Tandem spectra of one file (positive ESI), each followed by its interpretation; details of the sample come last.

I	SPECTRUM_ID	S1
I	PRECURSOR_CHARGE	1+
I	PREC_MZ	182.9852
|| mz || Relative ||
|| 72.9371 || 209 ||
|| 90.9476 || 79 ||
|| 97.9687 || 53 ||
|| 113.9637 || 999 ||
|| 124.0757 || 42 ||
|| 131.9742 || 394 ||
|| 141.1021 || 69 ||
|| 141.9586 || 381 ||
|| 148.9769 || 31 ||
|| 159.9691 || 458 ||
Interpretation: Reads as inorganic or metal-containing ion. Observed at 72 s.

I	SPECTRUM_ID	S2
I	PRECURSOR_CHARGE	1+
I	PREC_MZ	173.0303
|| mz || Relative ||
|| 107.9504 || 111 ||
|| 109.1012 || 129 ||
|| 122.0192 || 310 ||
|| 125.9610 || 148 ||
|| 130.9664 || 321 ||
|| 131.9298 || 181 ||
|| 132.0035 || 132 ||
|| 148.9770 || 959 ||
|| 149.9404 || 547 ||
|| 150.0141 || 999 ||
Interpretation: Reads as inorganic or metal-containing ion. Observed at 73 s.

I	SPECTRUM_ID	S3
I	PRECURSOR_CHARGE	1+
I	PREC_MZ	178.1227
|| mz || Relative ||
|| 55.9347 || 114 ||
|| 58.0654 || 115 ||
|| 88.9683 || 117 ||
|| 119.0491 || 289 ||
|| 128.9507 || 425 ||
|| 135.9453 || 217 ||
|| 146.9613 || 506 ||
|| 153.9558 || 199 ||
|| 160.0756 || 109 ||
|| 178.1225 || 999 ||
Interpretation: Ion formula probably C11H16NO+. The call may need more than this one scan. Some main peaks are unassigned, so the spectrum may be mixed. Observed at 73 s.

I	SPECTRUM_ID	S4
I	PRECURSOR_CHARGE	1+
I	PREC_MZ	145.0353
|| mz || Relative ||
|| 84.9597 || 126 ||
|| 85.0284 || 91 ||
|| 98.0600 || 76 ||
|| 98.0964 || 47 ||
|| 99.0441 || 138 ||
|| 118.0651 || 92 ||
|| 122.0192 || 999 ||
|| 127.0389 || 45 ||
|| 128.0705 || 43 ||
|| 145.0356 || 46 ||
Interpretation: Low-mass fragments fit 99.0441 C5H7O2+, 85.0284 C4H5O2+. No confident formula. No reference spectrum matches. Observed at 74 s.

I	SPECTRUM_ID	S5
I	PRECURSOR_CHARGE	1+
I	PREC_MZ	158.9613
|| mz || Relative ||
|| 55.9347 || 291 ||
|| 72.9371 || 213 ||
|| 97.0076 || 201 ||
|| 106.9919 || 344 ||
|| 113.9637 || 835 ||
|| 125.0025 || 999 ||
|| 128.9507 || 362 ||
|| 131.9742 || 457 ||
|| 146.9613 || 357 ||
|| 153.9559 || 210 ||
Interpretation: Reads as inorganic or metal-containing ion. Observed at 74 s.

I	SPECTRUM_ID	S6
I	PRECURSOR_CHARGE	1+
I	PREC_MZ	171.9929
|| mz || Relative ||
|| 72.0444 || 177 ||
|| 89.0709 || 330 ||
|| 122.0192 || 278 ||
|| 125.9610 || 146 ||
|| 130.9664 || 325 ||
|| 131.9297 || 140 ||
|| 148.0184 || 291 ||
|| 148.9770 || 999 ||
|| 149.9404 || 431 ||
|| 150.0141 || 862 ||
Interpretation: Reads as inorganic or metal-containing ion. Observed at 75 s.

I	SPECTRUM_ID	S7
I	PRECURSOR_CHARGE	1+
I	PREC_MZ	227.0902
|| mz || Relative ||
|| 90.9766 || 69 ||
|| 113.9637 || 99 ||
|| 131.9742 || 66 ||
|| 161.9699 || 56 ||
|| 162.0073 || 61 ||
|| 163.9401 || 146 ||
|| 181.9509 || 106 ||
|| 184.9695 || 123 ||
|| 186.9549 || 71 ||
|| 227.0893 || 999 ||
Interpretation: No confident formula. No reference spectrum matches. Observed at 75 s.

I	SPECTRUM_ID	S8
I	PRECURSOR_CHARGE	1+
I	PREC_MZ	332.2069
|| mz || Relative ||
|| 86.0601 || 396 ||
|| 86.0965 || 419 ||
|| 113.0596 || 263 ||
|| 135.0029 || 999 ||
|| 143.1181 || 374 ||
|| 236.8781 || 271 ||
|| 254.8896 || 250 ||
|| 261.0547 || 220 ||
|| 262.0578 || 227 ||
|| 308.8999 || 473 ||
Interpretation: Ion formula probably C16H30NO6+. The call may need more than this one scan. Some main peaks are unassigned, so the spectrum may be mixed. Observed at 76 s.

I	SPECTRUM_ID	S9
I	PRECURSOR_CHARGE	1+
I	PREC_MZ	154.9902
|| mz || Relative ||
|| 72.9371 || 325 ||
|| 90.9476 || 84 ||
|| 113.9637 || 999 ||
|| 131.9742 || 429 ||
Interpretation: Reads as inorganic or metal-containing ion. Observed at 76 s.

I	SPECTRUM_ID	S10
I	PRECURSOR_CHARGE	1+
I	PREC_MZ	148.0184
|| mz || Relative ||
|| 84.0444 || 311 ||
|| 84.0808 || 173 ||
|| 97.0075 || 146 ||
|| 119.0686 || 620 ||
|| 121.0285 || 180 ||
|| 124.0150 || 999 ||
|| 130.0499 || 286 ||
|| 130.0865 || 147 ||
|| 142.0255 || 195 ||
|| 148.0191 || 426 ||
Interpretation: No confident formula. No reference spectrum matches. Observed at 76 s.

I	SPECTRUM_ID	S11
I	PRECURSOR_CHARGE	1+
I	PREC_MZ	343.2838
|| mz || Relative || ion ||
|| 57.0702 || 813 || C4H9+ ||
|| 71.0856 || 712 || C5H11+ ||
|| 95.0856 || 556 || C7H11+ ||
|| 97.1012 || 587 || C7H13+ ||
|| 130.0651 || 520 ||  ||
|| 132.0445 || 999 ||  ||
|| 140.0681 || 593 ||  ||
|| 247.2421 || 813 || C18H31+ ||
|| 261.0549 || 987 ||  ||
|| 265.2523 || 940 || C18H33O+ ||
Interpretation: Composition C20H39O4+; not identified further. Likely class: Fatty Acyls. Observed at 77 s.

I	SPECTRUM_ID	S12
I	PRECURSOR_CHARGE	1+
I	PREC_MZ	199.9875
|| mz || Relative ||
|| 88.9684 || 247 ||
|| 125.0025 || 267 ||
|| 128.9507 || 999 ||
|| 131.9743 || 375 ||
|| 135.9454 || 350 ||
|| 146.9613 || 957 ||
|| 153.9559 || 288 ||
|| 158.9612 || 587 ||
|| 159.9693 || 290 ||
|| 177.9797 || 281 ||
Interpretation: Reads as inorganic or metal-containing ion. Observed at 77 s.

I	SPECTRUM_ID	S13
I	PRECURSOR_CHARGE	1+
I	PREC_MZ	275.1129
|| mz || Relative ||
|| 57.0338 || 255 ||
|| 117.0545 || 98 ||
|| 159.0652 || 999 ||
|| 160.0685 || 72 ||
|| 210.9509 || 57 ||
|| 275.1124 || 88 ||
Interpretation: Tentative formulas, best first: C12H19O7+ (55% of fragment height). The first would be C12H18O7 as [M+H]+. If C12H19O7+: fragments: 159.0652 C7H11O4+, 117.0545 C5H9O3+, 57.0338 C3H5O+. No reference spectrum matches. Observed at 77 s.

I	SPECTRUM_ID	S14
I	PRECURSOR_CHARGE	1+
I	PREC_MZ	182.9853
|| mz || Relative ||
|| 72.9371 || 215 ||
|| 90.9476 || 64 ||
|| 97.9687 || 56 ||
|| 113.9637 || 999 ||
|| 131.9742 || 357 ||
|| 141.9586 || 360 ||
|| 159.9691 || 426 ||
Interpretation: Reads as inorganic or metal-containing ion. Observed at 77 s.

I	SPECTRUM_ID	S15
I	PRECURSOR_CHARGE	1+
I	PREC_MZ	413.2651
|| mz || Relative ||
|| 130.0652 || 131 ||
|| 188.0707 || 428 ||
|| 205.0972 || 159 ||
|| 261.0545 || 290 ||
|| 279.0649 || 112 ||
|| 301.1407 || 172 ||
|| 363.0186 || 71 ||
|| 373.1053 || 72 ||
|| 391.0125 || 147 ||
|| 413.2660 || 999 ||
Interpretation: Ion formula probably C24H38NaO4+. This scan alone may not settle the call. Observed at 79 s.

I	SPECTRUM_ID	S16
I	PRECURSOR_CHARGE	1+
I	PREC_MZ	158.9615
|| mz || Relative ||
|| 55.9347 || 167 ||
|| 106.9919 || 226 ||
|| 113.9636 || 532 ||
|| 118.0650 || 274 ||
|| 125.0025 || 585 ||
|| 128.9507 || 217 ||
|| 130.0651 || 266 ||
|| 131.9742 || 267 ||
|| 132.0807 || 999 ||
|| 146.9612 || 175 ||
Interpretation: Likely iron adduct ion: FeC3H5NO3+. Observed at 80 s.

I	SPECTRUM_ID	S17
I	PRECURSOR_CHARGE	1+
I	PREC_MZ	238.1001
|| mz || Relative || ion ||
|| 95.0855 || 70 || C7H11+ ||
|| 125.0152 || 374 || C7H6Cl+ chlorobenzyl ||
|| 146.0599 || 186 || C9H8NO+ ||
|| 163.0306 || 78 || C10H8Cl+ ||
|| 179.0620 || 351 || C11H12Cl+ ||
|| 198.1126 || 66 ||  ||
|| 207.0570 || 384 || C12H12ClO+ ||
|| 220.0886 || 460 || C13H15ClN+ ||
|| 221.0362 || 100 ||  ||
|| 238.0994 || 999 || C13H17ClNO+ (precursor) ||
Interpretation: [M+H]+ of C13H16ClNO, probably Ketamine, CNC1(c2ccccc2Cl)CCCCC1=O. Likely class: Benzene and substituted derivatives. Observed at 80 s.
Candidates for C13H16ClNO [M+H]+, with the chance of each: Ketamine, CNC1(c2ccccc2Cl)CCCCC1=O 79% | 1-(2-Chloro-N-methylbenzimidoyl)cyclopentanol, CN=C(c1ccccc1Cl)C1(O)CCCC1 5% | 1-(2-chlorophenyl)-2-methyliminocyclohexan-1-ol, CN=C1CCCCC1(O)c1ccccc1Cl 4% | none of these 12%

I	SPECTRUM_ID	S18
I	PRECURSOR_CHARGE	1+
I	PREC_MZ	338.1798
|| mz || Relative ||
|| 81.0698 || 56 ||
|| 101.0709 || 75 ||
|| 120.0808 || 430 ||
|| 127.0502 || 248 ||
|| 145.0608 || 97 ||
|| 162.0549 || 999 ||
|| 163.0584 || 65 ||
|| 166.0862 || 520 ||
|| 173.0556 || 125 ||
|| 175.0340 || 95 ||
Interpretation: Low-mass fragments fit 173.0556 C6H9N2O4+, 145.0608 C5H9N2O3+, 127.0502 C5H7N2O2+, 120.0808 C8H10N+, 101.0709 C4H9N2O+, 81.0698 C6H9+. Commonly read as 120.0808 (phenylalanine immonium), though other structures fit. No confident formula. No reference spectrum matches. Observed at 82 s.

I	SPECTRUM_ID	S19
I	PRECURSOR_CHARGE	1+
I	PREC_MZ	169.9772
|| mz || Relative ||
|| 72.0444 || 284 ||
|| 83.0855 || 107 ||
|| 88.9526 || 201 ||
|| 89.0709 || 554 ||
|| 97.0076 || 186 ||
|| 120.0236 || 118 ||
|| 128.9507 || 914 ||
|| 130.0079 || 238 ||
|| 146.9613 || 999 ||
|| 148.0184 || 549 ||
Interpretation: Reads as inorganic or metal-containing ion. This scan alone may not settle the call. Observed at 83 s.

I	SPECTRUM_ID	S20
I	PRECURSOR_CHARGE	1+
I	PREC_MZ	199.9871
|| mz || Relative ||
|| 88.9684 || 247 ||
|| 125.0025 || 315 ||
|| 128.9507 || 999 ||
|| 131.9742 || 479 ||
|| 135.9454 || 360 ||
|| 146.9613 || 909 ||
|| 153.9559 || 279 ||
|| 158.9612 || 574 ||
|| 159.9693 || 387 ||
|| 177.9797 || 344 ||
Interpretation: Reads as inorganic or metal-containing ion. Observed at 83 s.

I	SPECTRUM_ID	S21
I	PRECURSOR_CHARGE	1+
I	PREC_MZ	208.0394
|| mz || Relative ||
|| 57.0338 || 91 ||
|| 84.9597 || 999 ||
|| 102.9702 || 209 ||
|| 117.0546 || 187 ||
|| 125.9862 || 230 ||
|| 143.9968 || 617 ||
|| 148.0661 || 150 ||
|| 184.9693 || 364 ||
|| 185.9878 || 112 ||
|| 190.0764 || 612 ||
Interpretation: Low-mass fragments fit 117.0546 C5H9O3+, 57.0338 C3H5O+. No confident formula. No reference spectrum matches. Observed at 83 s.

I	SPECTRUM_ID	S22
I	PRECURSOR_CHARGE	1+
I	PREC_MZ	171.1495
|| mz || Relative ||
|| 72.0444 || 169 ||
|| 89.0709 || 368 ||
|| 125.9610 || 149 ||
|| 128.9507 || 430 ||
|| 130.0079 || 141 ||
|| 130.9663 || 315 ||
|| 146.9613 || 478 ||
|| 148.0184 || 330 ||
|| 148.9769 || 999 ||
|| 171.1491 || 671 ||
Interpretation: Ion formula probably C9H19N2O+. This scan alone may not settle the call. Some main peaks are unassigned, so the spectrum may be mixed. Observed at 83 s.

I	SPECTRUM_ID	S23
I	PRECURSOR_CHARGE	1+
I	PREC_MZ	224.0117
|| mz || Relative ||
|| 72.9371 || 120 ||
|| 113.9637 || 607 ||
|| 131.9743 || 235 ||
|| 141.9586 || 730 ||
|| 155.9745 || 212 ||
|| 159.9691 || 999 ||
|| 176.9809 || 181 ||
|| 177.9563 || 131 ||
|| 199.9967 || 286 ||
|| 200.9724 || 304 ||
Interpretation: Reads as inorganic or metal-containing ion. Observed at 83 s.

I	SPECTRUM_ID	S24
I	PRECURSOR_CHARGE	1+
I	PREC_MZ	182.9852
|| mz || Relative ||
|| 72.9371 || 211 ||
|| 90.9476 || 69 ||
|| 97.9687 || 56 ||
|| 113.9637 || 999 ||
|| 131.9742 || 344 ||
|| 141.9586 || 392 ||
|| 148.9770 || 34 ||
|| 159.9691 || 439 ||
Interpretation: Reads as inorganic or metal-containing ion. Observed at 84 s.

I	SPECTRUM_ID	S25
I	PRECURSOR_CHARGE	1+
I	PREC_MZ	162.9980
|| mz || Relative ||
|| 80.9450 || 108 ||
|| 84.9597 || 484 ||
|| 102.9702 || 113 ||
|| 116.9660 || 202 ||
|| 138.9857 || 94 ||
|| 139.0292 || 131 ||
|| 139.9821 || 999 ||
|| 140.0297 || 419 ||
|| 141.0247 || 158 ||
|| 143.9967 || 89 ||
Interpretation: Reads as inorganic or metal-containing ion. This scan alone may not settle the call. Observed at 85 s.

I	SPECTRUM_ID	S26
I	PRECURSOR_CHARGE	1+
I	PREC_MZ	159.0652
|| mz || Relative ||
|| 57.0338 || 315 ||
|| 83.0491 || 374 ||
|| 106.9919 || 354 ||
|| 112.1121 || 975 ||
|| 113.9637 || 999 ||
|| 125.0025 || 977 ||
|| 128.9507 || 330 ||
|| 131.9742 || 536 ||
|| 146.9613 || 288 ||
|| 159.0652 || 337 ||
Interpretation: Ion formula probably C7H11O4+. This scan alone may not settle the call. Some main peaks are unassigned, so the spectrum may be mixed. Observed at 85 s.

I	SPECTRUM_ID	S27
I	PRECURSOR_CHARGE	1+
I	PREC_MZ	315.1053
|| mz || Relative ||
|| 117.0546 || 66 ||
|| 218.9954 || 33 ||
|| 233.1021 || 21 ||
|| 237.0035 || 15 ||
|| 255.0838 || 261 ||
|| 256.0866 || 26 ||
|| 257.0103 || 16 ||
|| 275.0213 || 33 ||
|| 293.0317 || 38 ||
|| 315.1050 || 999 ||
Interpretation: Likely calcium adduct ion: CaC12H23N2O3S+. Observed at 86 s.

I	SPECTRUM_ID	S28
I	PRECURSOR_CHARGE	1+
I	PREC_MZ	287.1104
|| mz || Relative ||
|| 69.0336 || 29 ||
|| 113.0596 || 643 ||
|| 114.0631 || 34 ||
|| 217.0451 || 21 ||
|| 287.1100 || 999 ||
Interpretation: Low-mass fragments fit 113.0596 C6H9O2+. Tentative formulas, best first: C17H19O2S+ (63% of fragment height). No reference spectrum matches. Observed at 86 s.

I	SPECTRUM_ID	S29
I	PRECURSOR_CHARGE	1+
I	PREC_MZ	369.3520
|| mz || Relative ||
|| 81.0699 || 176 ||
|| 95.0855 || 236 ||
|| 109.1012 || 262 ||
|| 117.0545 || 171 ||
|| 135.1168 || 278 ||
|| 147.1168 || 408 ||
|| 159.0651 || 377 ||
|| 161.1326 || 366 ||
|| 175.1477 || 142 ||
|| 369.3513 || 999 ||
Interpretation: Low-mass fragments fit 161.1326 C12H17+, 159.0651 C7H11O4+, 147.1168 C11H15+, 135.1168 C10H15+, 117.0545 C5H9O3+, 109.1012 C8H13+, 95.0855 C7H11+, 81.0699 C6H9+. No confident formula. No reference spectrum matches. Observed at 87 s.

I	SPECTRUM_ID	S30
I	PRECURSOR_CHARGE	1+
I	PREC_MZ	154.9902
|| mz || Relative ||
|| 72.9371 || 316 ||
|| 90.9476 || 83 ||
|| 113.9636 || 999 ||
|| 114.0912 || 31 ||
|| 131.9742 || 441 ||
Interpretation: Reads as inorganic or metal-containing ion. Observed at 87 s.

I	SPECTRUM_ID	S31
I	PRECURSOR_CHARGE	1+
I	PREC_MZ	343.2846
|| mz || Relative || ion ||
|| 57.0702 || 615 || C4H9+ ||
|| 69.0700 || 407 || C5H9+ ||
|| 71.0857 || 596 || C5H11+ ||
|| 81.0700 || 423 || C6H9+ ||
|| 83.0855 || 442 || C6H11+ ||
|| 95.0856 || 413 || C7H11+ ||
|| 97.1013 || 381 || C7H13+ ||
|| 139.0367 || 999 ||  ||
|| 247.2422 || 475 || C18H31+ ||
|| 265.2529 || 837 || C18H33O+ ||
Interpretation: Composition C20H39O4+; not identified further. Likely class: Fatty Acyls. Observed at 88 s.

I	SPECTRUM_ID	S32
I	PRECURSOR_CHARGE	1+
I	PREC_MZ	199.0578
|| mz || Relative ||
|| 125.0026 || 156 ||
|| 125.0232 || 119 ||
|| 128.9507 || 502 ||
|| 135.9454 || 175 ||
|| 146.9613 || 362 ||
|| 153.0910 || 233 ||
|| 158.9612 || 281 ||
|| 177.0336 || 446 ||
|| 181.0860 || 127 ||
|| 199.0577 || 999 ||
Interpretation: Low-mass fragments fit 125.0232 C6H5O3+. No confident formula. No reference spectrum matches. Observed at 88 s.

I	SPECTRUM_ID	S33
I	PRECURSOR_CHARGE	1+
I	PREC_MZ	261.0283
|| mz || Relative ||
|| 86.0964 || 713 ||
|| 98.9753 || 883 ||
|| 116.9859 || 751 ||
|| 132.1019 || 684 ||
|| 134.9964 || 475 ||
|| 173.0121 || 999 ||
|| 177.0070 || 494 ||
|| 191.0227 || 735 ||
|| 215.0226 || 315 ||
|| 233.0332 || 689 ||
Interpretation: Likely calcium adduct ion: CaC8H13O7+. Observed at 89 s.

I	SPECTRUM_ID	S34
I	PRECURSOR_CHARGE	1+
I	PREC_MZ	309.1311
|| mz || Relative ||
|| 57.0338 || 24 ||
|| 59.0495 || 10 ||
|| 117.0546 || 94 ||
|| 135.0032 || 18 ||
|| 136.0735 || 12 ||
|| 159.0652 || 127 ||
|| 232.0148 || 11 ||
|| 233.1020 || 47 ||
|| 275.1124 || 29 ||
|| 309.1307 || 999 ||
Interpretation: Low-mass fragments fit 159.0652 C7H11O4+, 117.0546 C5H9O3+, 59.0495 C3H7O+, 57.0338 C3H5O+. No confident formula. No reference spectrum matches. Observed at 90 s.

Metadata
Sample origin: Baboon
Acquired on: Q Exactive
Study design: Untargeted LC-MS/MS profiling of baboon blood samples run in positive mode with a pooled QC.
Preparation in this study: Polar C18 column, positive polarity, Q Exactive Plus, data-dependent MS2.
Sample metadata: method: Polar C18, positive polarity, Q Exactive Plus, ddMS2; material: blood
Study: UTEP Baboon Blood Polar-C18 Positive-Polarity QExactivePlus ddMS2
